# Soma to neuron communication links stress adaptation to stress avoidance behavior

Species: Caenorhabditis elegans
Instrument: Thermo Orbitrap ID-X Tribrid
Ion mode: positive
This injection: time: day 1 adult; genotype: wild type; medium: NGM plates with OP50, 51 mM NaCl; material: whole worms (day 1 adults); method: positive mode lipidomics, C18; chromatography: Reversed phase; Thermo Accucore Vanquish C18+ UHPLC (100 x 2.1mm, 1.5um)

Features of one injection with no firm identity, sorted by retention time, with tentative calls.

Scan(Title=1, RtS=112, CollisionEnergy=30, PrecursorMz=272.1491, mz_values=[99.0793, 111.0440, 132.1312, 167.1068, 219.0997, 249.1165, 255.1235], intensity_values=[27, 68, 28, 100, 31, 30, 68], ann=["C6H11O+", "C6H7O2+", "", "C10H15O2+", "", "", ""])
Call: Tentative composition C13H22NO5+. (p = 0.87)

Scan(Title=2, RtS=112, Z="1+", CollisionEnergy=30, PrecursorMz=713.4218, mz_values=[81.0698, 84.0807, 115.0387, 123.1166, 159.0649, 166.1588, 202.1069, 216.1228, 217.1259, 242.1384, 285.1808, 298.2010, 499.3010, 713.4211], intensity_values=[2, 7, 2, 18, 6, 6, 3, 100, 2, 5, 6, 31, 18, 39], ann=["", "C5H10N+", "", "C9H15+", "C7H11O4+", "C11H20N+", "", "C10H18NO4+", "", "C12H20NO4+", "C14H25N2O4+", "C16H28NO4+", "C25H43N2O8+", "C36H61N2O12+ (precursor)"])
Call: Tentative composition C36H61N2O12+. (p = 0.67)

Scan(Title=3, RtS=112, Z="1+", CollisionEnergy=30, PrecursorMz=256.2271, mz_values=[54.0405, 62.0601, 193.1242, 256.2290], intensity_values=[25, 100, 33, 44], ann=["", "C2H8NO+", "", "C15H30NO2+ (precursor)"])
Call: Tentative composition C15H30NO2+. (p = 0.90)

Scan(Title=4, RtS=112, Z="1+", CollisionEnergy=30, PrecursorMz=346.2224, mz_values=[69.0698, 85.0757, 88.1123, 97.0646, 99.0438, 113.0596, 115.0746], intensity_values=[84, 62, 68, 82, 94, 100, 59], ann=["C5H9+", "", "C5H14N+", "C6H9O+", "C5H7O2+", "C6H9O2+", "C6H11O2+"])
Call: Tentative composition C17H32NO6+. (p = 0.76)

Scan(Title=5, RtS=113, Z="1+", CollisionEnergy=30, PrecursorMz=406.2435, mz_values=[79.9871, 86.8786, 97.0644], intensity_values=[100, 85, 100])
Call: Tentative composition C19H36NO8+. A better scan would help confirm this.

Scan(Title=6, RtS=113, Z="1+", CollisionEnergy=30, PrecursorMz=460.2693, mz_values=[102.1280, 111.0436, 119.0854, 123.1162, 135.0805, 415.2169], intensity_values=[10, 11, 100, 10, 34, 8], ann=["C6H16N+", "C6H7O2+", "C9H11+", "C9H15+", "C9H11O+", ""])
Call: Tentative composition C26H38NO6+. A better scan would help confirm this. (p = 0.85) The spectrum may be mixed.

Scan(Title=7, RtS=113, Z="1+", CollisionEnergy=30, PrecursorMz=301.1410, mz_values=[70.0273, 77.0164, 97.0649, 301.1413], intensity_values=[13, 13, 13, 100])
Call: Tentative composition C16H22NaO4+. A better scan would help confirm this.

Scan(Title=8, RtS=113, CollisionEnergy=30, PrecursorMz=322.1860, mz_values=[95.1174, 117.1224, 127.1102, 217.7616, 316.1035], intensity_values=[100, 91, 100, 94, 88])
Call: Tentative composition C14H28NO7+. A better scan would help confirm this. Some main peaks are unassigned, so the spectrum may be mixed.

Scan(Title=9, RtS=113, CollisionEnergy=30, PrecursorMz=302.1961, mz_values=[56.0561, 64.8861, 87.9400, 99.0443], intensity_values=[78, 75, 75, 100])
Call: The ion is C15H28NO5+. The spectrum may be mixed.

Scan(Title=10, RtS=113, CollisionEnergy=30, PrecursorMz=334.2224, mz_values=[60.9132, 69.0701, 97.0571, 97.0643, 99.0439, 101.0596, 109.0646, 111.0806, 113.0598, 120.0571, 123.1170, 149.0609, 169.0863, 215.7499, 269.0441], intensity_values=[9, 9, 8, 41, 20, 16, 17, 12, 22, 100, 26, 9, 17, 9, 8], ann=["", "C5H9+", "", "C6H9O+", "C5H7O2+", "C5H9O2+", "C7H9O+", "C7H11O+", "C6H9O2+", "C8H8O+•", "C9H15+", "", "C9H13O3+", "", ""])
Call: C16H32NO6+; most likely C16H28O6 as [M+NH4]+. No structure assigned. (p = 0.71) The spectrum may be mixed.

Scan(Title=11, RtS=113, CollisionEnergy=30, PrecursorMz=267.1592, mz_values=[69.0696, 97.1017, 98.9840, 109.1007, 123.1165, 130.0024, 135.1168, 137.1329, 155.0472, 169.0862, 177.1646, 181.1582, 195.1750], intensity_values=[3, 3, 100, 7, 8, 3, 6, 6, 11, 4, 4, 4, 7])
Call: The ion is C15H23O4+. A better scan would help confirm this. Some main peaks are unassigned, so the spectrum may be mixed. The spectrum may be mixed.

Scan(Title=12, RtS=113, CollisionEnergy=30, PrecursorMz=268.2635, mz_values=[98.9842, 109.1007, 123.1167, 238.2530, 250.2512, 268.2631], intensity_values=[23, 13, 12, 16, 7, 100], ann=["", "C8H13+", "C9H15+", "C16H32N+ (CH2O lost)", "", "C17H34NO+ (precursor)"])
Call: The ion is C17H34NO+. (p = 0.98)

Scan(Title=13, RtS=113, Z="1+", CollisionEnergy=30, PrecursorMz=271.1539, mz_values=[109.1012, 113.0596, 149.1328, 167.1074, 199.9006, 222.0050], intensity_values=[89, 82, 94, 100, 74, 70], ann=["C8H13+", "C6H9O2+", "C11H17+", "", "", ""])
Call: The ion is C14H23O5+. Another ion of the same compound would help confirm this. (p = 0.91) The spectrum may be mixed.

Scan(Title=14, RtS=113, CollisionEnergy=30, PrecursorMz=360.2019, mz_values=[88.1120, 99.0440, 111.0809, 153.0889], intensity_values=[100, 73, 67, 56], ann=["C5H14N+", "C5H7O2+", "C7H11O+", ""])
Call: Tentative composition C17H30NO7+. Another ion of the same compound would help confirm this. (p = 0.56) The spectrum may be mixed.

Scan(Title=15, RtS=114, Z="1+", CollisionEnergy=30, PrecursorMz=362.2173, mz_values=[97.0644, 99.0440, 113.0597, 303.8669, 336.1829], intensity_values=[61, 100, 58, 27, 27], ann=["C6H9O+", "C5H7O2+", "C6H9O2+", "", ""])
Call: Tentative composition C17H32NO7+. (p = 0.89).
Ranked candidates for C17H28O7 [M+NH4]+: 0.26 [6-oxo-6-(2-prop-2-enoyloxyethoxy)hexyl] 6-hydroxyhexanoate, C=CC(=O)OCCOC(=O)CCCCCOC(=O)CCCCCO | 0.74 other

Scan(Title=16, RtS=114, CollisionEnergy=30, PrecursorMz=376.2329, mz_values=[75.0321, 88.1118, 97.0647, 99.0442, 113.0597, 115.0751, 118.9593, 123.1165, 157.0864, 183.8730], intensity_values=[42, 76, 100, 48, 75, 54, 42, 53, 65, 47], ann=["", "C5H14N+", "C6H9O+", "C5H7O2+", "C6H9O2+", "C6H11O2+", "", "C9H15+", "C8H13O3+", ""])
Call: Tentative composition C18H34NO7+. (p = 0.70)

Scan(Title=17, RtS=114, Z="1+", CollisionEnergy=30, PrecursorMz=446.3263, mz_values=[60.0807, 85.0283, 88.1121, 95.0854, 109.1018, 119.0858, 141.0945, 142.8732, 157.1630, 193.1946, 250.9243, 293.7284, 446.3271], intensity_values=[23, 28, 38, 16, 15, 16, 17, 16, 16, 16, 14, 17, 100], ann=["C3H10N+", "C4H5O2+", "C5H14N+", "C7H11+", "C8H13+", "C9H11+", "", "", "", "C14H25+", "", "", "C27H44NO4+ (precursor)"])
Call: Tentative composition C27H44NO4+. (p = 0.70) The spectrum may be mixed.

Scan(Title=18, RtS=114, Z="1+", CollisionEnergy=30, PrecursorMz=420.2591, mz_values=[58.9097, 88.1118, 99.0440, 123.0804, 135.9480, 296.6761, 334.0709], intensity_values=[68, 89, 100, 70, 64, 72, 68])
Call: Tentative composition C20H38NO8+. A better scan would help confirm this. Some main peaks are unassigned, so the spectrum may be mixed.

Scan(Title=19, RtS=114, Z="1+", CollisionEnergy=30, PrecursorMz=396.3319, mz_values=[57.0697, 71.0852, 89.0595, 119.0858, 133.0860, 165.9620, 177.1128], intensity_values=[42, 51, 100, 69, 83, 25, 30], ann=["C4H9+", "C5H11+", "C4H9O2+", "C9H11+", "C6H13O3+", "", "C8H17O4+"])
Call: Tentative composition C20H46NO6+. (p = 0.69).
Ranked candidates for C20H42O6 [M+NH4]+: 0.12 2-[2-[2-[2-(2-decoxyethoxy)ethoxy]ethoxy]ethoxy]ethanol, CCCCCCCCCCOCCOCCOCCOCCOCCO | 0.05 CCCCC(CC)CCCOCCOCCOCCOCCOCCO | 0.83 other
